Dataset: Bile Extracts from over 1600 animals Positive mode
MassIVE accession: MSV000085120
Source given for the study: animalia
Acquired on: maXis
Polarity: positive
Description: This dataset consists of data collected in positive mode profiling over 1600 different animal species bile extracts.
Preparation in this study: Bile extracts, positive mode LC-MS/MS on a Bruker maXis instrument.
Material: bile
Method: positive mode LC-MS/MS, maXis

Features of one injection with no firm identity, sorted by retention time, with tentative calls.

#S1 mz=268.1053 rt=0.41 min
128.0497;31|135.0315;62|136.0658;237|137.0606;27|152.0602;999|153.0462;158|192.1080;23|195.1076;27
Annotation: Ion formula C10H14N5O4+; adduct and structure open. This scan alone may not settle the call. Some main peaks are unassigned, so the spectrum may be mixed.

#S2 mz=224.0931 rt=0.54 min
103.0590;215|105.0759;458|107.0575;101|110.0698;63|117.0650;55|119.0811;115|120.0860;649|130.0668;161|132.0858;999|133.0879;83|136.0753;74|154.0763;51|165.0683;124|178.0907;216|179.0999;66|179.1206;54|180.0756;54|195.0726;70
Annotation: Best ion formula, uncertain: C11H14NO4+. This scan alone may not settle the call. Some main peaks are unassigned, so the spectrum may be mixed.

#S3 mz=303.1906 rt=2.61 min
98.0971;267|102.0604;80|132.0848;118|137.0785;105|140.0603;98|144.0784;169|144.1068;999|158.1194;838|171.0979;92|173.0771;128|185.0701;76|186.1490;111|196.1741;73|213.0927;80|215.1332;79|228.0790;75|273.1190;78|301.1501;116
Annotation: By mass alone: 98.0971 C6H12N+. Formula: undetermined. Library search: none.

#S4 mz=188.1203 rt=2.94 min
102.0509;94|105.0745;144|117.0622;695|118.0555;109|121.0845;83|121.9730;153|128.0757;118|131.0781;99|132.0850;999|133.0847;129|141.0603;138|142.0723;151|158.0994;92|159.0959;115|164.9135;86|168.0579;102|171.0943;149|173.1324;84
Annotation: Mass differences fit NH3 to 171.0943. Formula: undetermined. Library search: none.

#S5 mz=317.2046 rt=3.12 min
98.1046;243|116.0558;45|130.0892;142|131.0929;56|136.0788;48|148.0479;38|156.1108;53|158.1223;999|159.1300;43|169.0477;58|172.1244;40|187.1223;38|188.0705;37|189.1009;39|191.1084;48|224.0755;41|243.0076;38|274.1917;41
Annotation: Ion formula C15H29N2O5+; adduct and structure open. This scan alone may not settle the call. Some main peaks are unassigned, so the spectrum may be mixed.

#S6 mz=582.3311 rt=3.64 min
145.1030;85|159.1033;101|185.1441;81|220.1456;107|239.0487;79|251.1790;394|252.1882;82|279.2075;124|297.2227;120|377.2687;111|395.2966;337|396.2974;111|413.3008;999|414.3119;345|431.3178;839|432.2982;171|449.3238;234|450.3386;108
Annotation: Best ion formula, uncertain: C27H52NO10S+. This ion alone may not settle the call. (p = 0.85).
Peak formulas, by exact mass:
450.3386: C23H48NO7+ loss of C4H4O3S
449.3238: C24H49O5S+ loss of C3H3NO5
432.2982: C22H42NO7+ loss of C5H10O3S
431.3178: C24H47O4S+ loss of C3H5NO6
377.2687: C20H41O4S+
279.2075: C21H27+
251.1790: C19H23+
145.1030: C8H17S+

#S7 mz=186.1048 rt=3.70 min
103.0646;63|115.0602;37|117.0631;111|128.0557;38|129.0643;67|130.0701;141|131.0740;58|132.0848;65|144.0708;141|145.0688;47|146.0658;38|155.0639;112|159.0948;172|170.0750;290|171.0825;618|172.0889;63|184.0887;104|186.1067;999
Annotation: Mass differences fit HCN to 159.0948, CH5N to 155.0639. Formula candidates: C8H16N3S+ 0.35. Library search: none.

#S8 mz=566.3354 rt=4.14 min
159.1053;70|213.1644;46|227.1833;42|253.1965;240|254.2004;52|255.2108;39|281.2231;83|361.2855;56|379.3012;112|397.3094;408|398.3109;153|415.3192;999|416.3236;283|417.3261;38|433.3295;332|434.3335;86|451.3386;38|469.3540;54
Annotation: [M+NH4]+ of C27H48O9S; a weak lead is 5beta-scymnol sulfate, CC(CCC(O)C(CO)COS(=O)(=O)O)C1CCC2C3C(O)CC4CC(O)CCC4(C)C3CC(O)C12C or something close to it. Likely class: Steroids and steroid derivatives. (p = 0.51).
Peak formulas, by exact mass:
469.3540: C27H49O6+ loss of H3NO3S
433.3295: C24H49O4S+ loss of C3H3NO5
415.3192: C24H47O3S+ loss of C3H5NO6
397.3094: C24H45O2S+ loss of C3H7NO7
281.2231: C21H29+
227.1833: C14H27S+
Ranked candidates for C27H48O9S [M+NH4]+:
5beta-scymnol sulfate, CC(CCC(O)C(CO)COS(=O)(=O)O)C1CCC2C3C(O)CC4CC(O)CCC4(C)C3CC(O)C12C: 0.18
other: 0.82

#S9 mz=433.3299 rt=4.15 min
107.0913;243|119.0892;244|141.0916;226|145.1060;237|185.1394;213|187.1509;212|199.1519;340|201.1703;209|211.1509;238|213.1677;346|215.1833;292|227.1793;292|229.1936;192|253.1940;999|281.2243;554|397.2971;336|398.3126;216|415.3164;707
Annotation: Ion formula C27H45O4+; adduct and structure open. Some main peaks are unassigned, so the spectrum may be mixed.

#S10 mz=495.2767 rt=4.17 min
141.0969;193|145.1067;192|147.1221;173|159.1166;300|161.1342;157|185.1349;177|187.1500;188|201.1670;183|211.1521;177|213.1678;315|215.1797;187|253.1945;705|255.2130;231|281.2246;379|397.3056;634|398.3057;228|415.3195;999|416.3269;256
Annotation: C27H43O6S+; most likely C27H46O8S as [M+H-2H2O]+. No structure assigned. Likely class: Steroids and steroid derivatives. (p = 0.79).
Peak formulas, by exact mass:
415.3195: C27H43O3+ loss of SO3
397.3056: C27H41O2+ loss of H2O4S
281.2246: C21H29+
253.1945: C19H25+
215.1797: C16H23+
213.1678: C13H25S+
211.1521: C13H23S+
201.1670: C12H25S+
185.1349: C11H21S+
161.1342: C9H21S+
159.1166: C12H15+
Ranked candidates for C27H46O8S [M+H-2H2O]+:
CC(CCC1OCC1COS(=O)(=O)O)C1CCC2C3C(O)CC4CC(O)CCC4(C)C3CC(O)C12C (in silico): 0.08
CC(COS(=O)(=O)O)C(=O)CCC(C)C1CCC2C3C(O)CC4CC(O)CCC4(C)C3CC(O)C12C (in silico): 0.03
other: 0.89

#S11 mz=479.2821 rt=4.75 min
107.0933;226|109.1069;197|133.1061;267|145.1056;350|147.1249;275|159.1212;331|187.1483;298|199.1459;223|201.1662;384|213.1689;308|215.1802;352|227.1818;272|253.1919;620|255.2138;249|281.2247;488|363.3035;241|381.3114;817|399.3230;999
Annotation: Best ion formula, uncertain: C27H43O5S+. This ion alone may not settle the call. (p = 0.67).
Peak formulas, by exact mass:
399.3230: C27H43O2+ loss of SO3
381.3114: C27H41O+ loss of H2O4S
363.3035: C24H43S+ loss of C3O5
281.2247: C21H29+ loss of C6H14O5S
255.2138: C16H31S+
253.1919: C19H25+
227.1818: C14H27S+
213.1689: C13H25S+
201.1662: C12H25S+
199.1459: C15H19+
187.1483: C14H19+
159.1212: C9H19S+
145.1056: C8H17S+
133.1061: C7H17S+

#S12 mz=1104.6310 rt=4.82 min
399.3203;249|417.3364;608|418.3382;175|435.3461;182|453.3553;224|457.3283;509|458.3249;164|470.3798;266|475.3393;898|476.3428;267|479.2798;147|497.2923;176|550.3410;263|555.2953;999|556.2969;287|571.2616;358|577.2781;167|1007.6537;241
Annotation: Ion formula C54H99NNaO16S2+; adduct and structure open. This ion alone may not settle the call. (p = 0.95).
Peak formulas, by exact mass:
399.3203: C25H44NaO2+

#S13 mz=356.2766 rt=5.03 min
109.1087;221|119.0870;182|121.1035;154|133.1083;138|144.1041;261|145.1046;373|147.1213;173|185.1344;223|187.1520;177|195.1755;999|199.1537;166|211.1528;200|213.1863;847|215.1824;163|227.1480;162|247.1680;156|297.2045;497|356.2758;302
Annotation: A weak lead: CAR 13:1, C20H37NO4, [M+H]+.

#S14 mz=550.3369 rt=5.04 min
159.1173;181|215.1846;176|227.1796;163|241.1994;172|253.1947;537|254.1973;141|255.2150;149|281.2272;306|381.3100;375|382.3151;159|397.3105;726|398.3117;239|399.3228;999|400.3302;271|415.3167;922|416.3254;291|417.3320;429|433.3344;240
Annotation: Ion formula C27H52NO8S+; adduct and structure open. Likely class: Steroids and steroid derivatives. (p = 0.99).
Peak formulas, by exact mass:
433.3344: C24H49O4S+ loss of C3H3NO4
397.3105: C24H45O2S+ loss of C3H7NO6
255.2150: C16H31S+
253.1947: C19H25+
241.1994: C15H29S+
227.1796: C17H23+
215.1846: C13H27S+
159.1173: C12H15+

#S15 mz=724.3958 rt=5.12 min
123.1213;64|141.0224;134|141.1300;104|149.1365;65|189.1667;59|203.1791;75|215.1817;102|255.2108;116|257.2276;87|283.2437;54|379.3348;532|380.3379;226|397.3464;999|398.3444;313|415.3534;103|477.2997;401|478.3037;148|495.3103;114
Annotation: Best ion formula, uncertain: C34H62NO13S+. (p = 0.56).
Peak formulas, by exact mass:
477.2997: C24H45O9+
415.3534: C28H47O2+
215.1817: C13H27S+
203.1791: C15H23+
189.1667: C11H25S+
141.0224: C3H9O4S+
